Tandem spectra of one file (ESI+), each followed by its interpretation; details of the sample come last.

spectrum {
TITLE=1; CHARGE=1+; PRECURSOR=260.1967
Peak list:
[84.081 10000] C5H10N+,
[86.097 2441] C5H12N+,
[110.918 1137],
[244.767 1093],
[245.729 1010]
}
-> [M+H]+ of C12H25N3O3; probably H-Lys-Leu-OH, CC(C)CC(NC(=O)C(N)CCCCN)C(=O)O or a near isomer. Confidence 0.78. It comes off at 1073 s. Collision energy 50.
Ranked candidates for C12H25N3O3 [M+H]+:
  H-Lys-Leu-OH, CC(C)CC(NC(=O)C(N)CCCCN)C(=O)O 0.29
  not listed 0.71

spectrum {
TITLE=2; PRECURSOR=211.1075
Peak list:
[70.065 10000] C4H8N+,
[84.081 6201] C5H10N+,
[98.060 8789] C5H8NO+,
[124.917 2300]
}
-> C10H15N2O3+; most likely C10H14N2O3 as [M+H]+. No structure assigned. Confidence 0.86. The spectrum may be mixed. It comes off at 1073 s. Collision energy 50.

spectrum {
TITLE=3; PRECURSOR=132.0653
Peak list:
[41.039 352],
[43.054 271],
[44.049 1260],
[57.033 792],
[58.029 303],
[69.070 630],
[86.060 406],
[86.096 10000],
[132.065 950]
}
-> Composition C5H10NO3+; not identified further. Much of the strong signal is not assigned to this ion. The spectrum may be mixed. It comes off at 1073 s. Collision energy 50.

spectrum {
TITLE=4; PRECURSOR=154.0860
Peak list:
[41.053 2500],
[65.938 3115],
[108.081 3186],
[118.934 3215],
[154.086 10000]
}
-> C8H12NO2+; most likely C8H11NO2 as [M+H]+. No structure assigned. It comes off at 1073 s. Collision energy 50.

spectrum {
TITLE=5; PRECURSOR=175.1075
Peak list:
[41.052 2446],
[60.055 3538],
[70.065 10000] C4H8N+,
[72.081 3743] C4H10N+,
[84.081 3804] C5H10N+
}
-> C7H15N2O3+; most likely C7H14N2O3 as [M+H]+. No structure assigned. Class: Carboxylic acids and derivatives. Confidence 0.84. The spectrum may be mixed. It comes off at 1073 s. Collision energy 50.

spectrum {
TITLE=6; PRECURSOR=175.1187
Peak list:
[60.056 5532],
[70.065 10000] C4H8N+,
[72.081 3469] C4H10N+,
[84.081 4551] C5H10N+,
[112.076 8389]
}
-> Likely Arginine, NC(N)=NCCCC(N)C(=O)O (C6H14N4O2, [M+H]+). Confidence 0.75. The spectrum may be mixed. It comes off at 1073 s. Collision energy 50.
Ranked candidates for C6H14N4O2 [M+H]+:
  Arginine, NC(N)=NCCCC(N)C(=O)O 0.75
  not listed 0.25

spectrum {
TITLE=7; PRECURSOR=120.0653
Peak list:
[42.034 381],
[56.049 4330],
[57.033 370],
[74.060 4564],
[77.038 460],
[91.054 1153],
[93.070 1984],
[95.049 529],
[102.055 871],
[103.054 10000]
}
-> Composition C4H10NO3+; not identified further. It comes off at 1073 s. Collision energy 50.

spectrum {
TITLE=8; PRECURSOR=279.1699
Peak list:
[70.065 3086] C4H8N+,
[86.096 5898] C5H12N+,
[120.081 10000] C8H10N+,
[126.937 2539],
[237.229 2869]
}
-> C15H23N2O3+; most likely C15H22N2O3 as [M+H]+. No structure assigned. Class: Carboxylic acids and derivatives. Confidence 0.91. It comes off at 1074 s. Collision energy 50.
Ranked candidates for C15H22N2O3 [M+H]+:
  H-Leu-Phe-OH, CC(C)CC(N)C(=O)NC(Cc1ccccc1)C(=O)O 0.15
  not listed 0.85

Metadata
Source: Escherichia coli
MS platform: Thermo Orbitrap Exploris 240
Run details: treatment: untreated growth control; strain: clinical isolate; material: culture supernatant; time: 4 h
Dataset: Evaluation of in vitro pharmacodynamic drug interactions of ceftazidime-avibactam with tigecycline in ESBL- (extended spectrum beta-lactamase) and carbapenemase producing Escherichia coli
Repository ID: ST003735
